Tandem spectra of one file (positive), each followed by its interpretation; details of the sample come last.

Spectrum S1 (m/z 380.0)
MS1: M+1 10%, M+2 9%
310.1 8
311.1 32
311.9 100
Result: Likely inorganic or metal-containing ion. This scan alone may not settle the call. Confidence 0.78. Retention time: 1076 s. Energy setting: 35.

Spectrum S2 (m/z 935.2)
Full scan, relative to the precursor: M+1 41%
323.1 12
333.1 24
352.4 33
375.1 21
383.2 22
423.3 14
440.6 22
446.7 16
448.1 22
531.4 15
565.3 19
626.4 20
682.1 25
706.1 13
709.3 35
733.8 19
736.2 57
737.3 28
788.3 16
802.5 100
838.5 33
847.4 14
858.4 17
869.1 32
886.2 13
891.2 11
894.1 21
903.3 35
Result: Ion formula probably C42H47O24+. This scan alone may not settle the call. Retention time: 1277 s. Energy setting: 35.

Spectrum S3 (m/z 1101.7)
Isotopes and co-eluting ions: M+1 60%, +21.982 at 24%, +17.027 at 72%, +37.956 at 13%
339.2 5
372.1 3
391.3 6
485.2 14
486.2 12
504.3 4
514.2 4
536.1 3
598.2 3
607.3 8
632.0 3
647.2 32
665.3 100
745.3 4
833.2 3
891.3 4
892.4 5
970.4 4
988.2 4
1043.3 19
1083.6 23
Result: [M+H]+ of C60H92N8O11; a weak lead is Aureobasidin A, CCC(C)C1NC(=O)C2CCCN2C(=O)C(Cc2ccccc2)N(C)C(=O)C(Cc2ccccc2)NC(=O)C(C(C)C)N(C)C(=O)C(C(C)CC)OC(=O)C(C(C)(C)O)N(C)C(=O)C(CC(C)C)NC(=O)C(C(C)C)N(C)C1=O or something close to it. This scan alone may not settle the call. Confidence 0.52. Retention time: 1266 s. Energy setting: 35.
Ranked candidates for C60H92N8O11 [M+H]+: Aureobasidin A, CCC(C)C1NC(=O)C2CCCN2C(=O)C(Cc2ccccc2)N(C)C(=O)C(Cc2ccccc2)NC(=O)C(C(C)C)N(C)C(=O)C(C(C)CC)OC(=O)C(C(C)(C)O)N(C)C(=O)C(CC(C)C)NC(=O)C(C(C)C)N(C)C1=O 52%; CCC(C)C1OC(=O)C(C(C)(C)O)N(C)C(=O)C(CC(C)C)NC(=O)C(C(C)C)N(C)C(=O)C(CC(C)C)NC(=O)C2CCCN2C(=O)C(Cc2ccccc2)N(C)C(=O)C(Cc2ccccc2)NC(=O)C(C(C)C)N(C)C1=O 11%; CCC(C)C1NC(=O)C2CCCN2C(=O)C(Cc2ccccc2)N(C)C(=O)C(Cc2ccccc2)NC(=O)C(C(C)C)N(C)C(=O)C(C(C)CC)OC(=O)C(C(O)CC)N(C)C(=O)C(CC(C)C)NC(=O)C(C(C)C)N(C)C1=O 3%; CCC(C)C1NC(=O)C2CCCN2C(=O)C(Cc2ccccc2)N(C)C(=O)C(Cc2ccccc2)NC(=O)C(C(C)C)N(C)C(=O)C(C(C)CC)OC(=O)C(C(C)CO)N(C)C(=O)C(CC(C)C)NC(=O)C(C(C)C)N(C)C1=O 3%; other 31%

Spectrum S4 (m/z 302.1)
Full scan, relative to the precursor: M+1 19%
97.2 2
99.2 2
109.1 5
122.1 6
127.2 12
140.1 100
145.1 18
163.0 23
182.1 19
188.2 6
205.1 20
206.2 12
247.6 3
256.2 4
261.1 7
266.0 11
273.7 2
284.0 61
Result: Ion formula probably C13H20NO7+. This spectrum alone may not be enough to confirm it. Retention time: 1169 s. Energy setting: 35.

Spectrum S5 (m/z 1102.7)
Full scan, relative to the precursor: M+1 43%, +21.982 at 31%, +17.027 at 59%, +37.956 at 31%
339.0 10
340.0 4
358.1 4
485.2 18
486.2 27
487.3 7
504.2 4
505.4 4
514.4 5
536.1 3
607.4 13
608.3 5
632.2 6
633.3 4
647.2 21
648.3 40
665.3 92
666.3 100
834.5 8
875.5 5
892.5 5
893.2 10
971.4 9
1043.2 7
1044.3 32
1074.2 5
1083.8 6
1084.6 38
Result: Ion formula probably C56H100N3O18+. This spectrum alone may not be enough to confirm it. Confidence 0.60. Retention time: 981 s. Energy setting: 35.

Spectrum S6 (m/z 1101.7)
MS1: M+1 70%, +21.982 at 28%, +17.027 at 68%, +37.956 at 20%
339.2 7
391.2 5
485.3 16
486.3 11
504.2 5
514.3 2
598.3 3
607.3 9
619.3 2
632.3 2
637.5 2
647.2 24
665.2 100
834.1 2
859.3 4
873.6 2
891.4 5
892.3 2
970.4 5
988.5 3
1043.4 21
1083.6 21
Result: [M+H]+ of C60H92N8O11; a weak lead is Aureobasidin A, CCC(C)C1NC(=O)C2CCCN2C(=O)C(Cc2ccccc2)N(C)C(=O)C(Cc2ccccc2)NC(=O)C(C(C)C)N(C)C(=O)C(C(C)CC)OC(=O)C(C(C)(C)O)N(C)C(=O)C(CC(C)C)NC(=O)C(C(C)C)N(C)C1=O or something close to it. This scan alone may not settle the call. Confidence 0.52. Retention time: 1279 s. Energy setting: 35.
Ranked candidates for C60H92N8O11 [M+H]+: Aureobasidin A, CCC(C)C1NC(=O)C2CCCN2C(=O)C(Cc2ccccc2)N(C)C(=O)C(Cc2ccccc2)NC(=O)C(C(C)C)N(C)C(=O)C(C(C)CC)OC(=O)C(C(C)(C)O)N(C)C(=O)C(CC(C)C)NC(=O)C(C(C)C)N(C)C1=O 52%; CCC(C)C1OC(=O)C(C(C)(C)O)N(C)C(=O)C(CC(C)C)NC(=O)C(C(C)C)N(C)C(=O)C(CC(C)C)NC(=O)C2CCCN2C(=O)C(Cc2ccccc2)N(C)C(=O)C(Cc2ccccc2)NC(=O)C(C(C)C)N(C)C1=O 11%; CCC(C)C1NC(=O)C2CCCN2C(=O)C(Cc2ccccc2)N(C)C(=O)C(Cc2ccccc2)NC(=O)C(C(C)C)N(C)C(=O)C(C(C)CC)OC(=O)C(C(O)CC)N(C)C(=O)C(CC(C)C)NC(=O)C(C(C)C)N(C)C1=O 3%; CCC(C)C1NC(=O)C2CCCN2C(=O)C(Cc2ccccc2)N(C)C(=O)C(Cc2ccccc2)NC(=O)C(C(C)C)N(C)C(=O)C(C(C)CC)OC(=O)C(C(C)CO)N(C)C(=O)C(CC(C)C)NC(=O)C(C(C)C)N(C)C1=O 3%; other 31%

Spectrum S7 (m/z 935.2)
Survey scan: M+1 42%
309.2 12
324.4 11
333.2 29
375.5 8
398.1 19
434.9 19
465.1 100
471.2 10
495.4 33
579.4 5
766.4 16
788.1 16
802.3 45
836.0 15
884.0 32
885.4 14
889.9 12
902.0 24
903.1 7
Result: Ion formula probably C42H47O24+. This scan alone may not settle the call. Retention time: 1291 s. Energy setting: 35.

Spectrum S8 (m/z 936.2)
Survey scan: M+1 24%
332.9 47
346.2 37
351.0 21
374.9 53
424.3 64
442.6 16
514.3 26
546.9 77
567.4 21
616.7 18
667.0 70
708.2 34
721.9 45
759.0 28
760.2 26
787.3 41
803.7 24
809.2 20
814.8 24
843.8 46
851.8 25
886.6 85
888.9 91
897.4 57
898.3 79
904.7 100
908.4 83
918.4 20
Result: Ion formula probably C42H47O24+. What was isolated is the M+1 isotope of that ion. Retention time: 1276 s. Energy setting: 35.

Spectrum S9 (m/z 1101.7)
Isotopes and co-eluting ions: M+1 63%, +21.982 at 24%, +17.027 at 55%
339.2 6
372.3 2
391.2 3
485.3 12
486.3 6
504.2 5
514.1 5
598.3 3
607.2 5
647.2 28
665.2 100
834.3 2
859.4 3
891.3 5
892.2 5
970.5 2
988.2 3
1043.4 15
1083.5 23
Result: [M+H]+ of C60H92N8O11; a weak lead is Aureobasidin A, CCC(C)C1NC(=O)C2CCCN2C(=O)C(Cc2ccccc2)N(C)C(=O)C(Cc2ccccc2)NC(=O)C(C(C)C)N(C)C(=O)C(C(C)CC)OC(=O)C(C(C)(C)O)N(C)C(=O)C(CC(C)C)NC(=O)C(C(C)C)N(C)C1=O or something close to it. This scan alone may not settle the call. Confidence 0.52. Retention time: 1278 s. Energy setting: 35.
Ranked candidates for C60H92N8O11 [M+H]+: Aureobasidin A, CCC(C)C1NC(=O)C2CCCN2C(=O)C(Cc2ccccc2)N(C)C(=O)C(Cc2ccccc2)NC(=O)C(C(C)C)N(C)C(=O)C(C(C)CC)OC(=O)C(C(C)(C)O)N(C)C(=O)C(CC(C)C)NC(=O)C(C(C)C)N(C)C1=O 52%; CCC(C)C1OC(=O)C(C(C)(C)O)N(C)C(=O)C(CC(C)C)NC(=O)C(C(C)C)N(C)C(=O)C(CC(C)C)NC(=O)C2CCCN2C(=O)C(Cc2ccccc2)N(C)C(=O)C(Cc2ccccc2)NC(=O)C(C(C)C)N(C)C1=O 11%; CCC(C)C1NC(=O)C2CCCN2C(=O)C(Cc2ccccc2)N(C)C(=O)C(Cc2ccccc2)NC(=O)C(C(C)C)N(C)C(=O)C(C(C)CC)OC(=O)C(C(O)CC)N(C)C(=O)C(CC(C)C)NC(=O)C(C(C)C)N(C)C1=O 3%; CCC(C)C1NC(=O)C2CCCN2C(=O)C(Cc2ccccc2)N(C)C(=O)C(Cc2ccccc2)NC(=O)C(C(C)C)N(C)C(=O)C(C(C)CC)OC(=O)C(C(C)CO)N(C)C(=O)C(CC(C)C)NC(=O)C(C(C)C)N(C)C1=O 3%; other 31%

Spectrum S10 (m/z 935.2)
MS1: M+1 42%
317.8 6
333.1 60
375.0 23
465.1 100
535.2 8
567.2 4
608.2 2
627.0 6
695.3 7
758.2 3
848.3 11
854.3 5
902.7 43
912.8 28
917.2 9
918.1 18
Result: Ion formula probably C42H47O24+. This scan alone may not settle the call. Confidence 0.74. Retention time: 1293 s. Energy setting: 35.

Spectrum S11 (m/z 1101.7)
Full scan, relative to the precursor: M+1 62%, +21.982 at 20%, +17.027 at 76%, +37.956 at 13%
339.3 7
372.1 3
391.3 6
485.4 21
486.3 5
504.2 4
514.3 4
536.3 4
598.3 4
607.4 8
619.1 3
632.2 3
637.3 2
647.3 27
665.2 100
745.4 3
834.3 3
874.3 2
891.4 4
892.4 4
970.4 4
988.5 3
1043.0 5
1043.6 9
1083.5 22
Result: Ion formula probably C60H93N8O11+. This scan alone may not settle the call. Retention time: 1264 s. Energy setting: 35.

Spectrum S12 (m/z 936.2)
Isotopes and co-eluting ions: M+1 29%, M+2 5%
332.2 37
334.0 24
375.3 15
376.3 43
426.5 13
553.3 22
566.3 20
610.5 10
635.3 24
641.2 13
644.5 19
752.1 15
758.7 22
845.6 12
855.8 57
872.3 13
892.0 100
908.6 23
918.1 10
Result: Ion formula probably C42H47O24+. What was isolated is the M+1 isotope of that ion. Retention time: 1292 s. Energy setting: 35.

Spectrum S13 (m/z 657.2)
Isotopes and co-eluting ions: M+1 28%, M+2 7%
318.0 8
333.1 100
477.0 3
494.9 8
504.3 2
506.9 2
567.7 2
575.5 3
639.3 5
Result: Ion formula probably C28H33O18+. This scan alone may not settle the call. Confidence 0.77. Retention time: 1242 s. Energy setting: 35.

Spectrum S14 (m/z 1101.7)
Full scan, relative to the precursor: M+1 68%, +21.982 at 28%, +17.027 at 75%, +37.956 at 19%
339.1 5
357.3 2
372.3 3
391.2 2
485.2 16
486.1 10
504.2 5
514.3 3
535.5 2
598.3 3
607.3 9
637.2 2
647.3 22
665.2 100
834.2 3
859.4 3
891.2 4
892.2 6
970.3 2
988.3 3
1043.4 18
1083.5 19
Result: Ion formula probably C60H93N8O11+. This scan alone may not settle the call. Retention time: 1283 s. Energy setting: 35.

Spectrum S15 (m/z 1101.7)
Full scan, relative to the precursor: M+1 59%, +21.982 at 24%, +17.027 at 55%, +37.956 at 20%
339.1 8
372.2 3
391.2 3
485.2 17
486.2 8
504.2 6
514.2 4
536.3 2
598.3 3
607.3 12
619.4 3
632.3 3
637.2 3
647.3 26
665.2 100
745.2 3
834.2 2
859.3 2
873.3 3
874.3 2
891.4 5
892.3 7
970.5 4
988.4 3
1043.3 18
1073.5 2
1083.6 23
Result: [M+H]+ of C60H92N8O11; a weak lead is Aureobasidin A, CCC(C)C1NC(=O)C2CCCN2C(=O)C(Cc2ccccc2)N(C)C(=O)C(Cc2ccccc2)NC(=O)C(C(C)C)N(C)C(=O)C(C(C)CC)OC(=O)C(C(C)(C)O)N(C)C(=O)C(CC(C)C)NC(=O)C(C(C)C)N(C)C1=O or something close to it. This scan alone may not settle the call. Confidence 0.52. Retention time: 1281 s. Energy setting: 35.
Ranked candidates for C60H92N8O11 [M+H]+: Aureobasidin A, CCC(C)C1NC(=O)C2CCCN2C(=O)C(Cc2ccccc2)N(C)C(=O)C(Cc2ccccc2)NC(=O)C(C(C)C)N(C)C(=O)C(C(C)CC)OC(=O)C(C(C)(C)O)N(C)C(=O)C(CC(C)C)NC(=O)C(C(C)C)N(C)C1=O 52%; CCC(C)C1OC(=O)C(C(C)(C)O)N(C)C(=O)C(CC(C)C)NC(=O)C(C(C)C)N(C)C(=O)C(CC(C)C)NC(=O)C2CCCN2C(=O)C(Cc2ccccc2)N(C)C(=O)C(Cc2ccccc2)NC(=O)C(C(C)C)N(C)C1=O 11%; CCC(C)C1NC(=O)C2CCCN2C(=O)C(Cc2ccccc2)N(C)C(=O)C(Cc2ccccc2)NC(=O)C(C(C)C)N(C)C(=O)C(C(C)CC)OC(=O)C(C(O)CC)N(C)C(=O)C(CC(C)C)NC(=O)C(C(C)C)N(C)C1=O 3%; CCC(C)C1NC(=O)C2CCCN2C(=O)C(Cc2ccccc2)N(C)C(=O)C(Cc2ccccc2)NC(=O)C(C(C)C)N(C)C(=O)C(C(C)CC)OC(=O)C(C(C)CO)N(C)C(=O)C(CC(C)C)NC(=O)C(C(C)C)N(C)C1=O 3%; other 31%

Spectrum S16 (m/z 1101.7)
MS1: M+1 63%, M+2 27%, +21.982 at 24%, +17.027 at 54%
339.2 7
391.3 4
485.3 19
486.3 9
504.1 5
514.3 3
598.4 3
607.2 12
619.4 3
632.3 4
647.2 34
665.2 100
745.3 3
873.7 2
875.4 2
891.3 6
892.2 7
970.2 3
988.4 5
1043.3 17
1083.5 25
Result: [M+H]+ of C60H92N8O11; a weak lead is Aureobasidin A, CCC(C)C1NC(=O)C2CCCN2C(=O)C(Cc2ccccc2)N(C)C(=O)C(Cc2ccccc2)NC(=O)C(C(C)C)N(C)C(=O)C(C(C)CC)OC(=O)C(C(C)(C)O)N(C)C(=O)C(CC(C)C)NC(=O)C(C(C)C)N(C)C1=O or something close to it. This scan alone may not settle the call. Confidence 0.52. Retention time: 1268 s. Energy setting: 35.
Ranked candidates for C60H92N8O11 [M+H]+: Aureobasidin A, CCC(C)C1NC(=O)C2CCCN2C(=O)C(Cc2ccccc2)N(C)C(=O)C(Cc2ccccc2)NC(=O)C(C(C)C)N(C)C(=O)C(C(C)CC)OC(=O)C(C(C)(C)O)N(C)C(=O)C(CC(C)C)NC(=O)C(C(C)C)N(C)C1=O 52%; CCC(C)C1OC(=O)C(C(C)(C)O)N(C)C(=O)C(CC(C)C)NC(=O)C(C(C)C)N(C)C(=O)C(CC(C)C)NC(=O)C2CCCN2C(=O)C(Cc2ccccc2)N(C)C(=O)C(Cc2ccccc2)NC(=O)C(C(C)C)N(C)C1=O 11%; CCC(C)C1NC(=O)C2CCCN2C(=O)C(Cc2ccccc2)N(C)C(=O)C(Cc2ccccc2)NC(=O)C(C(C)C)N(C)C(=O)C(C(C)CC)OC(=O)C(C(O)CC)N(C)C(=O)C(CC(C)C)NC(=O)C(C(C)C)N(C)C1=O 3%; CCC(C)C1NC(=O)C2CCCN2C(=O)C(Cc2ccccc2)N(C)C(=O)C(Cc2ccccc2)NC(=O)C(C(C)C)N(C)C(=O)C(C(C)CC)OC(=O)C(C(C)CO)N(C)C(=O)C(CC(C)C)NC(=O)C(C(C)C)N(C)C1=O 3%; other 31%

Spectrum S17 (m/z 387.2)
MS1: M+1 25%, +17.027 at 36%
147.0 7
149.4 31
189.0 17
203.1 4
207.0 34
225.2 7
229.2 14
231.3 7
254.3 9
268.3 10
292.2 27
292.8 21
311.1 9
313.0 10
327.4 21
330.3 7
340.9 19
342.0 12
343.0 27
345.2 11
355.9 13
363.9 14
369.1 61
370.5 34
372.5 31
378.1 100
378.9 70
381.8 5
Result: Ion formula probably C19H31O8+. This spectrum alone may not be enough to confirm it. Retention time: 1199 s. Energy setting: 35.

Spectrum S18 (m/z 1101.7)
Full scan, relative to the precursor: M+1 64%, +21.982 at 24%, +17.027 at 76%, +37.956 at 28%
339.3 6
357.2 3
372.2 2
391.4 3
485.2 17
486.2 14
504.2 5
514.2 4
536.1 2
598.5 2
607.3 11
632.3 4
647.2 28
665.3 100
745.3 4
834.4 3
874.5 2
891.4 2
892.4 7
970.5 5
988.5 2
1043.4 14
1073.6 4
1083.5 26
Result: [M+H]+ of C60H92N8O11; a weak lead is Aureobasidin A, CCC(C)C1NC(=O)C2CCCN2C(=O)C(Cc2ccccc2)N(C)C(=O)C(Cc2ccccc2)NC(=O)C(C(C)C)N(C)C(=O)C(C(C)CC)OC(=O)C(C(C)(C)O)N(C)C(=O)C(CC(C)C)NC(=O)C(C(C)C)N(C)C1=O or something close to it. This scan alone may not settle the call. Confidence 0.52. Retention time: 1286 s. Energy setting: 35.
Ranked candidates for C60H92N8O11 [M+H]+: Aureobasidin A, CCC(C)C1NC(=O)C2CCCN2C(=O)C(Cc2ccccc2)N(C)C(=O)C(Cc2ccccc2)NC(=O)C(C(C)C)N(C)C(=O)C(C(C)CC)OC(=O)C(C(C)(C)O)N(C)C(=O)C(CC(C)C)NC(=O)C(C(C)C)N(C)C1=O 52%; CCC(C)C1OC(=O)C(C(C)(C)O)N(C)C(=O)C(CC(C)C)NC(=O)C(C(C)C)N(C)C(=O)C(CC(C)C)NC(=O)C2CCCN2C(=O)C(Cc2ccccc2)N(C)C(=O)C(Cc2ccccc2)NC(=O)C(C(C)C)N(C)C1=O 11%; CCC(C)C1NC(=O)C2CCCN2C(=O)C(Cc2ccccc2)N(C)C(=O)C(Cc2ccccc2)NC(=O)C(C(C)C)N(C)C(=O)C(C(C)CC)OC(=O)C(C(O)CC)N(C)C(=O)C(CC(C)C)NC(=O)C(C(C)C)N(C)C1=O 3%; CCC(C)C1NC(=O)C2CCCN2C(=O)C(Cc2ccccc2)N(C)C(=O)C(Cc2ccccc2)NC(=O)C(C(C)C)N(C)C(=O)C(C(C)CC)OC(=O)C(C(C)CO)N(C)C(=O)C(CC(C)C)NC(=O)C(C(C)C)N(C)C1=O 3%; other 31%

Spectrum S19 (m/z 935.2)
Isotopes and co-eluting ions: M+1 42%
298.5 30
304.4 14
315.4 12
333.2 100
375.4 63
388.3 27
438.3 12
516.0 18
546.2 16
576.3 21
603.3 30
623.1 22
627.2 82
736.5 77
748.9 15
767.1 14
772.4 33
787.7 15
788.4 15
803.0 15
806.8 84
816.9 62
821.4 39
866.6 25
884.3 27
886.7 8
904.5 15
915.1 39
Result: Ion formula probably C42H47O24+. This scan alone may not settle the call. Retention time: 1275 s. Energy setting: 35.

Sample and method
Species named by the depositors: Spinacia oleracea
Acquired on: LTQ-FT (Thermo Fisher Scientific)
This injection: treatment: UV cut film; organism: Spinacia oleracea; cultivar: Kanaji; tissue: leaf
